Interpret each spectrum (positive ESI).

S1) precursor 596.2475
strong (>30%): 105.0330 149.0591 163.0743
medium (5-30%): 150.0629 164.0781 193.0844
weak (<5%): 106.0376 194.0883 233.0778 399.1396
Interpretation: Likely formula C32H34O10 ([M+NH4]+, ion C32H38NO10+). (p = 0.90). tR 7.5 min.
Peaks: 193.0844 = C11H13O3+; 163.0743 = C10H11O2+; 149.0591 = C9H9O2+; 105.0330 = C7H5O+

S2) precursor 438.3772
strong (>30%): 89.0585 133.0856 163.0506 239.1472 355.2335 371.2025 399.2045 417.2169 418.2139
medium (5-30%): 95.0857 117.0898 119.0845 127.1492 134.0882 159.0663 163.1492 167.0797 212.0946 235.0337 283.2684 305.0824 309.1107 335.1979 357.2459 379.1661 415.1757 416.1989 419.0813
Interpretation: Best ion formula, uncertain: C23H52NO6+. Some main peaks are unassigned, so the spectrum may be mixed. tR 7.6 min.

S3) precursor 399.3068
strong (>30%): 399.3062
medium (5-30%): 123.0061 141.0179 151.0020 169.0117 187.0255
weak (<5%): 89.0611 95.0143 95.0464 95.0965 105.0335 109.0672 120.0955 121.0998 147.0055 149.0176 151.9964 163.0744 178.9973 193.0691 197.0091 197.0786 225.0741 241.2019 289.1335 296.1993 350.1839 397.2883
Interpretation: Best ion formula, uncertain: C21H44NaO5+. Another ion of the same compound would help confirm this. tR 7.6 min.

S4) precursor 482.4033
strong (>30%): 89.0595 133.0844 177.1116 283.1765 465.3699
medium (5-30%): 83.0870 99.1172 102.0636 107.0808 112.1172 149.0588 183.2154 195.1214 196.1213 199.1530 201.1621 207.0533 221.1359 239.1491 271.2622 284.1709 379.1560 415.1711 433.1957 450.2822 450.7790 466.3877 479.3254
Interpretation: The ion is C25H56NO7+. This scan alone may not settle the call. tR 7.6 min.

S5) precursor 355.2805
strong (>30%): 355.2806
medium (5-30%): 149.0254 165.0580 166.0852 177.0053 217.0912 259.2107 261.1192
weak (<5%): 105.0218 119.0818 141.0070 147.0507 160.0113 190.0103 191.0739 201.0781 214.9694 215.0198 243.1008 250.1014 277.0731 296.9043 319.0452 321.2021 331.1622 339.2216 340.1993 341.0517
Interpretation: Best ion formula, uncertain: C19H40NaO4+. Another ion of the same compound would help confirm this. tR 7.6 min.

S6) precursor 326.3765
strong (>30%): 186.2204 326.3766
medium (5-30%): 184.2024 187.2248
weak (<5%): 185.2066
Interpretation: Tentatively Didecyl-dimethylammonium, CCCCCCCCCC[N+](C)(C)CCCCCCCCCC or a related isomer (C22H48N, [M]+). This scan alone may not settle the call. (p = 0.57). tR 7.7 min.
Peaks: 326.3766 = C22H48N+ precursor; 186.2204 = C12H28N+ (loss of C10H20)
Structure candidates for C22H48N [M]+, most likely first: Didecyl-dimethylammonium, CCCCCCCCCC[N+](C)(C)CCCCCCCCCC 57%; not listed 43%

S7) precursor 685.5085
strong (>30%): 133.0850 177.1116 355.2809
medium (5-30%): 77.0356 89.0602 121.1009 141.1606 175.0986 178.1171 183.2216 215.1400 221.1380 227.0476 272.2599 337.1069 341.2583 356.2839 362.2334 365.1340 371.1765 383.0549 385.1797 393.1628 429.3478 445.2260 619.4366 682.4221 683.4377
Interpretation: Best ion formula, uncertain: C35H73O12+. tR 7.7 min.

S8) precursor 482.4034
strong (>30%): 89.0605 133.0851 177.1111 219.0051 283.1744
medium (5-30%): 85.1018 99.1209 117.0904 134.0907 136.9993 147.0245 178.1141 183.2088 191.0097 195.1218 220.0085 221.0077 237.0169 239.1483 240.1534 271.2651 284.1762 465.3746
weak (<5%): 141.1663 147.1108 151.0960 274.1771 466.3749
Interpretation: Likely formula C25H52O7 ([M+NH4]+, ion C25H56NO7+). Likely class: Organooxygen compounds. This scan alone may not settle the call. (p = 0.87). tR 7.8 min.
Peaks: 466.3749 = C24H52NO7+ (loss of CH4); 283.1744 = C12H27O7+ (loss of C13H29N); 239.1483 = C10H23O6+; 195.1218 = C8H19O5+; 117.0904 = C6H13O2+; 85.1018 = C6H13+
Structure candidates for C25H52O7 [M+NH4]+, most likely first: CCCCCCCCCCCCCOCCOCCOCCOCCOCCOCCO 25%; CCCCCCCCCCCC(C)OCCOCCOCCOCCOCCOCCO (in silico) 5%; not listed 70%

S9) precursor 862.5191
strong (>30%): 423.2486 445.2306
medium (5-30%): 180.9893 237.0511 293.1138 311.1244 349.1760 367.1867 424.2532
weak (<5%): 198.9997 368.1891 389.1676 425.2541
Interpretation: Best ion formula, uncertain: C40H82NO14P2+. Another ion of the same compound would help confirm this. (p = 0.65). tR 7.8 min.
Peaks: 445.2306 = C21H35NO9+•; 423.2486 = C20H40O7P+; 367.1867 = C16H32O7P+; 349.1760 = C16H30O6P+; 311.1244 = C12H24O7P+; 293.1138 = C12H22O6P+; 237.0511 = C8H14O6P+; 198.9997 = C4H8O7P+; 180.9893 = C4H6O6P+

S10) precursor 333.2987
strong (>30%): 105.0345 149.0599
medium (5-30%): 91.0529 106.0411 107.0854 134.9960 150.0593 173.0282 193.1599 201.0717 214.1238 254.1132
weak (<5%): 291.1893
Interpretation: Best ion formula, uncertain: C19H41O4+. This scan alone may not settle the call. tR 7.8 min.

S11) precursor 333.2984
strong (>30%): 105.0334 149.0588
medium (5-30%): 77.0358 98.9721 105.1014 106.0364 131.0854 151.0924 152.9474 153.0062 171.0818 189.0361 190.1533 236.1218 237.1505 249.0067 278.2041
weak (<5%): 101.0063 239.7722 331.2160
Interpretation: Best ion formula, uncertain: C19H41O4+. This scan alone may not settle the call. tR 7.9 min.

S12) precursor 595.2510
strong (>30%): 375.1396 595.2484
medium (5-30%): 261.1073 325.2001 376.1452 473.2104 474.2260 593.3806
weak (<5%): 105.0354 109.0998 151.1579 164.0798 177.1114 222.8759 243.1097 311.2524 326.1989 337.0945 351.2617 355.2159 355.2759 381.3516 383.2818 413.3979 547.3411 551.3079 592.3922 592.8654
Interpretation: Best ion formula, uncertain: C31H40NaO10+. This scan alone may not settle the call. tR 7.9 min.

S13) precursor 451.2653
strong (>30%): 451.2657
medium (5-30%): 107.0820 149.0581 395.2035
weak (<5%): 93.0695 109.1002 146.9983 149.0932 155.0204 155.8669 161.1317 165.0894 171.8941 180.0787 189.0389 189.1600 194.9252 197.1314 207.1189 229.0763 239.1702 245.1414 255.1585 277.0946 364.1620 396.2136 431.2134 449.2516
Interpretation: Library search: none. No confident formula. Precursor loses C4H8 to 395.2035. Low-mass fragments fit 161.1317 C12H17+, 109.1002 C8H13+, 93.0695 C7H9+. tR 8.0 min.

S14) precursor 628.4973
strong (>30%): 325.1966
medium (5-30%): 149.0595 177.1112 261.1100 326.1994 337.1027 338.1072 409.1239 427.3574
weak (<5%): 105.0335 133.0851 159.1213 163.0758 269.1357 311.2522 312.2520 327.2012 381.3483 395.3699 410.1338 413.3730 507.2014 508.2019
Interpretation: Best ion formula, uncertain: C32H70NO10+. tR 8.0 min.

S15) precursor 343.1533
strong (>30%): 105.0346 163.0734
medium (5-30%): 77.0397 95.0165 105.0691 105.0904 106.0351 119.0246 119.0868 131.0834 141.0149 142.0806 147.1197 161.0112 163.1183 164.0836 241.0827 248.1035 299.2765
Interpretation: Tentatively Di(propylene glycol) dibenzoate, CC(COCC(C)OC(=O)c1ccccc1)OC(=O)c1ccccc1 (C20H22O5, [M+H]+). tR 8.0 min.

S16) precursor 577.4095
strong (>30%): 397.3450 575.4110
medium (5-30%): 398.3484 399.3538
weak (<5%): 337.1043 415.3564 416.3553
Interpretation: Best ion formula, uncertain: C34H57O7+. This scan alone may not settle the call. Some main peaks are unassigned, so the spectrum may be mixed. tR 8.0 min.

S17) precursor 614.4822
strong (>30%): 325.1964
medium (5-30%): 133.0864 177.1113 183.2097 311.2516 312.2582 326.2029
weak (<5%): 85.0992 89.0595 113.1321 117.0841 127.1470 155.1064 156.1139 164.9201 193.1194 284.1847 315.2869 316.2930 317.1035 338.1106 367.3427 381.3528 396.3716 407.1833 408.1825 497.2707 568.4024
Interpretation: Best ion formula, uncertain: C31H68NO10+. This scan alone may not settle the call. tR 8.0 min.

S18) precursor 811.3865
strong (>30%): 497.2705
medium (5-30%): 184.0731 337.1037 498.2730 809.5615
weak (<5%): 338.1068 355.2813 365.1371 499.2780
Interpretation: Likely formula C42H60O14 ([M+Na]+, ion C42H60NaO14+). (p = 0.75). tR 8.1 min.
Peaks: 337.1037 = C18H18NaO5+; 184.0731 = C9H12O4+•

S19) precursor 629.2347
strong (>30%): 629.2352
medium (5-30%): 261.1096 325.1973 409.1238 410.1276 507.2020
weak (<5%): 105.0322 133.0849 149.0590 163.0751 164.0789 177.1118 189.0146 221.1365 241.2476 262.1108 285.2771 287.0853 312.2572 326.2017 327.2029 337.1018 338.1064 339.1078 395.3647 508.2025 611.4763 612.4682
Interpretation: Best ion formula, uncertain: C34H38NaO10+. (p = 0.65). tR 8.1 min.
Peaks: 629.2352 = C34H38NaO10+ precursor; 507.2020 = C29H31O8+ (loss of C5H7NaO2); 409.1238 = C21H22NaO7+; 261.1096 = C13H18NaO4+; 189.0146 = C8H6NaO4+; 163.0751 = C10H11O2+; 105.0322 = C7H5O+

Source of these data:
Sample origin: Homo sapiens
MS platform: maXis
Study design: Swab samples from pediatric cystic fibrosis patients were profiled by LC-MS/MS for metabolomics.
Method: maXis LC-MS/MS
Clinical group: pediatric cystic fibrosis
Study: Pediatric CF samples
Keywords: Cystic fibrosis, pediatric
